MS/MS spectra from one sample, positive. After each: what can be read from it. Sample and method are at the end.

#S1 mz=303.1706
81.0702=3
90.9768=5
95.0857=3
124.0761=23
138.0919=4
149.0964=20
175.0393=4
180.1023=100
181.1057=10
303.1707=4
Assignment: Best ion formula, uncertain: C17H23N2O3+. Eluted at 250 s.
Peaks: 124.0761 C7H10NO+; 138.0919 C8H12NO+; 149.0964 C10H13O+; 175.0393 C10H7O3+; 180.1023 C10H14NO2+; 303.1707 C17H23N2O3+ precursor

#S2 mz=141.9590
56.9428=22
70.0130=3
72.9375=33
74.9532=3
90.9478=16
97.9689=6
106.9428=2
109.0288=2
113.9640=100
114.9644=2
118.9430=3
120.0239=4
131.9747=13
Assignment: Likely inorganic or metal-containing ion. Eluted at 258 s.

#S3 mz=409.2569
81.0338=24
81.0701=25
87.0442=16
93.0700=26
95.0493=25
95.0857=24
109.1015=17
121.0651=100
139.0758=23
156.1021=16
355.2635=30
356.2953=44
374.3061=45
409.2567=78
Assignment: Best ion formula, uncertain: C21H38NaO6+. Another ion of the same compound would help confirm this. Eluted at 262 s.
Peaks: 81.0338 C5H5O+; 81.0701 C6H9+; 87.0442 C4H7O2+; 93.0700 C7H9+; 95.0493 C6H7O+; 95.0857 C7H11+; 109.1015 C8H13+; 121.0651 C8H9O+; 139.0758 C8H11O2+; 409.2567 C21H38NaO6+ precursor

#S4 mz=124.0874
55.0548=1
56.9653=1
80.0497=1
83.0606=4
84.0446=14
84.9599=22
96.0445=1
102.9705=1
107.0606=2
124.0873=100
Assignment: Best ion formula, uncertain: C6H10N3+. May be an in-source fragment. Eluted at 264 s.

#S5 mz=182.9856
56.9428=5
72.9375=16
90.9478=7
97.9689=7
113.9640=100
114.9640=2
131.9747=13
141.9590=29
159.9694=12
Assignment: Likely inorganic or metal-containing ion. Eluted at 265 s.

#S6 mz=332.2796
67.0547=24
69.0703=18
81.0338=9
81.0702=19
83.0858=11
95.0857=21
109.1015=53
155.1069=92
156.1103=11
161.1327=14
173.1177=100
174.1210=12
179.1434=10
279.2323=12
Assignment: Likely formula C18H34O4 ([M+NH4]+, ion C18H38NO4+). Class: Fatty Acyls. Eluted at 269 s.
Peaks: 67.0547 C5H7+; 69.0703 C5H9+; 81.0338 C5H5O+; 81.0702 C6H9+; 83.0858 C6H11+; 95.0857 C7H11+; 109.1015 C8H13+; 155.1069 C9H15O2+; 161.1327 C12H17+; 173.1177 C9H17O3+; 179.1434 C12H19O+; 279.2323 C18H31O2+ (loss of 2 H2O + NH3)

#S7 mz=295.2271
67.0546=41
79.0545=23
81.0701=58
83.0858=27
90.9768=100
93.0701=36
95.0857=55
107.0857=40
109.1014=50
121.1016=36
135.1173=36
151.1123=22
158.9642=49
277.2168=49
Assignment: Likely formula C18H30O3 ([M+H]+, ion C18H31O3+). Eluted at 273 s.
Peaks: 67.0546 C5H7+; 79.0545 C6H7+; 81.0701 C6H9+; 83.0858 C6H11+; 93.0701 C7H9+; 95.0857 C7H11+; 107.0857 C8H11+; 109.1014 C8H13+; 121.1016 C9H13+; 135.1173 C10H15+; 151.1123 C10H15O+; 277.2168 C18H29O2+ (loss of H2O)

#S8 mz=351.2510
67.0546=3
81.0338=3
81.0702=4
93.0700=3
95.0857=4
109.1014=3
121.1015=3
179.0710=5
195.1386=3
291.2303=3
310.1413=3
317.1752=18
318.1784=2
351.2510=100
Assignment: Likely formula C19H36O4 ([M+Na]+, ion C19H36NaO4+). Eluted at 273 s.
Ranked candidates for C19H36O4 [M+Na]+: Avocadene 1-acetate, C=CCCCCCCCCCCCC(O)CC(O)COC(C)=O (0.14); not listed (0.86)
Peaks: 67.0546 C5H7+; 81.0338 C5H5O+; 81.0702 C6H9+; 93.0700 C7H9+; 95.0857 C7H11+; 109.1014 C8H13+; 121.1015 C9H13+; 195.1386 C12H19O2+; 291.2303 C17H32NaO2+ (loss of C2H4O2); 351.2510 C19H36NaO4+ precursor

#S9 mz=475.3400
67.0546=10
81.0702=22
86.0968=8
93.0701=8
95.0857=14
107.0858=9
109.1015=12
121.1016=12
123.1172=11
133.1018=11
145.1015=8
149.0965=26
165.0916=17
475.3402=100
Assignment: Tentative formulas, best first: C24H47N2O7+ 0.10. Fragments with one fitting formula: 165.0916 C10H13O2+, 149.0965 C10H13O+, 145.1015 C11H13+, 133.1018 C10H13+, 123.1172 C9H15+, 121.1016 C9H13+, 109.1015 C8H13+, 107.0858 C8H11+, 95.0857 C7H11+, 93.0701 C7H9+, 86.0968 C5H12N+, 81.0702 C6H9+, 67.0546 C5H7+. Often a marker: 86.0968 (leucine or isoleucine immonium); isomers are possible. Eluted at 274 s.

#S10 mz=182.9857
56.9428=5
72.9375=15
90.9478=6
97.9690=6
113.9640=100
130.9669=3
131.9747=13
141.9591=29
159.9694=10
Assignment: Likely inorganic or metal-containing ion. Eluted at 278 s.

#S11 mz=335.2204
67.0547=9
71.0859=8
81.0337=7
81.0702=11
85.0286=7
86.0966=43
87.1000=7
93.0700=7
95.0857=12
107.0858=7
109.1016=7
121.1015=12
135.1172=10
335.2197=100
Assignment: Fragments with one fitting formula: 135.1172 C10H15+, 121.1015 C9H13+, 109.1016 C8H13+, 107.0858 C8H11+, 95.0857 C7H11+, 93.0700 C7H9+, 86.0966 C5H12N+, 85.0286 C4H5O2+, 81.0702 C6H9+, 81.0337 C5H5O+, 71.0859 C5H11+, 67.0547 C5H7+. Often a marker: 86.0966 (leucine or isoleucine immonium); isomers are possible. Eluted at 283 s.

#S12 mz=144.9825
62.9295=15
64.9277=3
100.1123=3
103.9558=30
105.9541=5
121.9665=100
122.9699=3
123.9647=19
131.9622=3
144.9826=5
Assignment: Likely inorganic or metal-containing ion. Eluted at 287 s.

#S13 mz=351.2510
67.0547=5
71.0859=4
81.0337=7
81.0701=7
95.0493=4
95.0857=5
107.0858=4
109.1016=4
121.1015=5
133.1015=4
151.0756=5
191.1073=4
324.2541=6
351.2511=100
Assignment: Best ion formula, uncertain: C19H36NaO4+. A better scan would help confirm this. Eluted at 288 s.
Peaks: 67.0547 C5H7+; 71.0859 C5H11+; 81.0337 C5H5O+; 81.0701 C6H9+; 95.0493 C6H7O+; 95.0857 C7H11+; 107.0858 C8H11+; 109.1016 C8H13+; 121.1015 C9H13+; 133.1015 C10H13+; 151.0756 C9H11O2+; 351.2511 C19H36NaO4+ precursor

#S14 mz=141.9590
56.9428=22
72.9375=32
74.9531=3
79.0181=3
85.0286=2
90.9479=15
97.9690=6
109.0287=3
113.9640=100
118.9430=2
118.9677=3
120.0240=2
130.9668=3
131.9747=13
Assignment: Likely inorganic or metal-containing ion. Eluted at 289 s.

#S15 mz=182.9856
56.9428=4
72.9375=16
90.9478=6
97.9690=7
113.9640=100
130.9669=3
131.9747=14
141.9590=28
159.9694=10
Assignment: Likely inorganic or metal-containing ion. Eluted at 291 s.

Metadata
Organism: Homo sapiens
Acquired on: Q Exactive
Study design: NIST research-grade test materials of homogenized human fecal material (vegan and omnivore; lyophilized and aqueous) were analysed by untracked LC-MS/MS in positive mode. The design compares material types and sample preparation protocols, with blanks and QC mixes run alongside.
Sample: method: Q Exactive, C18 reverse phase, positive mode; treatment: omnivore diet; material form: lyophilized; material: feces; extract: methanol-water (1:1)
Title: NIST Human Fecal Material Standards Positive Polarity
